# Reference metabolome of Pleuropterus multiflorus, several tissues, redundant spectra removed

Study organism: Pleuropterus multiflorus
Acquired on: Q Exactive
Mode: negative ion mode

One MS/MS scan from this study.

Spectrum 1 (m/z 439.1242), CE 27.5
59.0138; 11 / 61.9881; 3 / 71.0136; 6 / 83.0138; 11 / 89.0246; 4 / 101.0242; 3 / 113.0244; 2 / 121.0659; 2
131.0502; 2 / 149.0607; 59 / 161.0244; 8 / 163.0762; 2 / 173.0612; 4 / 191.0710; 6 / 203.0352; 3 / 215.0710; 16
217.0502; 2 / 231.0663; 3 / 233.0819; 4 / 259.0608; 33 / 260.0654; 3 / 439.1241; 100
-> Tentative composition C20H23O11-.
Peaks: 59.0138 = C2H3O2-; 71.0136 = C3H3O2-; 83.0138 = C4H3O2-; 89.0246 = C3H5O3-; 101.0242 = C4H5O3-; 113.0244 = C5H5O3-; 121.0659 = C8H9O-; 131.0502 = C9H7O-; 149.0607 = C9H9O2-; 161.0244 = C9H5O3-; 163.0762 = C10H11O2-; 173.0612 = C11H9O2-; 191.0710 = C11H11O3-; 203.0352 = C11H7O4-; 215.0710 = C13H11O3-; 217.0502 = C12H9O4-; 231.0663 = C13H11O4-; 233.0819 = C13H13O4-; 259.0608 = C14H11O5-; 439.1241 = C20H23O11- precursor
